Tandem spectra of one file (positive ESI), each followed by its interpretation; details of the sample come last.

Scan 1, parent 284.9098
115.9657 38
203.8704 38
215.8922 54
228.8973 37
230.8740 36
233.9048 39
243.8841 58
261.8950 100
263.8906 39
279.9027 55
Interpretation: Reads as inorganic or metal-containing ion. Retention time: 14.3 min.

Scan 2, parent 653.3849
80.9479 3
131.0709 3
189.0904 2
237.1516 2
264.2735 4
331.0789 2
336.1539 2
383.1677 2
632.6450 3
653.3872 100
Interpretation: Reads as siloxane background ion. This scan alone may not settle the call. Retention time: 14.3 min.

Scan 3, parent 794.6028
125.0009 6
184.0730 100 C5H15NO4P+
185.0780 8
790.5788 5
791.5707 9
792.5978 7
794.5981 10 C46H85NO7P+ precursor
Interpretation: Probably PC O-38:5, C46H84NO7P, as [M+H]+. Retention time: 14.4 min.

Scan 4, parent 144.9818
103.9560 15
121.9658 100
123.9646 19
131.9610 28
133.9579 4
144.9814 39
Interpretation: Reads as inorganic or metal-containing ion. Retention time: 14.4 min.

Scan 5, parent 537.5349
281.2938 22 C18H37N2+
282.2786 100 C18H36NO+
283.2817 17
299.3061 17
300.3071 4
537.5359 38 C34H69N2O2+ precursor
Interpretation: [M+H]+ of C34H68N2O2; a weak lead is N-[2-(hexadecanoylamino)ethyl]hexadecanamide, CCCCCCCCCCCCCCCC(=O)NCCNC(=O)CCCCCCCCCCCCCCC or something close to it. Class: Fatty Acyls. Retention time: 14.5 min.
Chance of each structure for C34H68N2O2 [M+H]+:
- N-[2-(hexadecanoylamino)ethyl]hexadecanamide, CCCCCCCCCCCCCCCC(=O)NCCNC(=O)CCCCCCCCCCCCCCC 0.68
- not listed 0.32

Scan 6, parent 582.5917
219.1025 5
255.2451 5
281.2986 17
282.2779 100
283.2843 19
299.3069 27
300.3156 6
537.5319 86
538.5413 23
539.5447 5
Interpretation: [M+NH4]+ of C36H72N2O2; a weak lead is N-[2-(hexadecanoylamino)ethyl]octadecanamide, CCCCCCCCCCCCCCCCCC(=O)NCCNC(=O)CCCCCCCCCCCCCCC or something close to it. Retention time: 14.5 min.

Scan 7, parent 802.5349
86.0964 9 C5H12N+
124.9984 7
146.9810 28 C2H5NaO4P+
184.0729 100
601.5259 4
619.4625 4
623.5014 6
743.4666 4
800.5837 6
802.5383 18 C44H78NNaO8P+ precursor
Interpretation: Best ion formula, uncertain: C44H78NNaO8P+. Retention time: 14.6 min.

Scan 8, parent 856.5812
86.0963 18 C5H12N+
146.9809 57 C2H5NaO4P+
184.0731 59
542.4927 17 C36H64NO2+
673.5176 25 C45H69O4+
675.5436 10
725.5569 32
726.5665 13
797.5118 12
856.5839 100 C48H84NNaO8P+ precursor
Interpretation: Best ion formula, uncertain: C48H84NNaO8P+. Retention time: 14.6 min.

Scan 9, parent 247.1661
107.0601 5 C6H7N2+
124.0861 100 C6H10N3+
125.0893 10
148.0853 7
165.1133 7 C8H13N4+ loss of C4H6N2
206.1377 6
247.1671 15 C12H19N6+ precursor
Interpretation: Best ion formula, uncertain: C12H19N6+. Retention time: 14.6 min.

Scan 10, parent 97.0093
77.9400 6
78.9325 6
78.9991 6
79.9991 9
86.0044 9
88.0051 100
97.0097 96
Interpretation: Composition C2H3F2O2+; not identified further. This scan alone may not settle the call. Some main peaks are unassigned, so the spectrum may be mixed. Retention time: 14.7 min.

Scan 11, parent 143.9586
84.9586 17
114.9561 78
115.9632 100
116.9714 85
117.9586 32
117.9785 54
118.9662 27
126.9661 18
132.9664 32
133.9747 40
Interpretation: Reads as inorganic or metal-containing ion. Retention time: 14.7 min.

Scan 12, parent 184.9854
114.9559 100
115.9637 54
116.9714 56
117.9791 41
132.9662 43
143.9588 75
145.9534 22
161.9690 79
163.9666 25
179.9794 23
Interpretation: Reads as inorganic or metal-containing ion. Retention time: 14.7 min.

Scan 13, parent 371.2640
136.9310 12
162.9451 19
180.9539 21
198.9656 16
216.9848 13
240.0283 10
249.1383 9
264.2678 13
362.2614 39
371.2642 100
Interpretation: Unassigned. Retention time: 14.7 min.

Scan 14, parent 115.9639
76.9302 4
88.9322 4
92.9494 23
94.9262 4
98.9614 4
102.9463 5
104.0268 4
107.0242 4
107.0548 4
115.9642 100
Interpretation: Reads as inorganic or metal-containing ion. Retention time: 14.8 min.

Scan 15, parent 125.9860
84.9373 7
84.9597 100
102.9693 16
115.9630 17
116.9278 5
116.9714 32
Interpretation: Reads as inorganic or metal-containing ion. Retention time: 14.8 min.

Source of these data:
Sample origin: Homo sapiens
Instrument: maXis 4G
Preparation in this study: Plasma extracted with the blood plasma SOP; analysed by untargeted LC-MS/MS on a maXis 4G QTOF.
Material: blood plasma
Clinical group: healthy
Title: Nobel twin study blood plasma
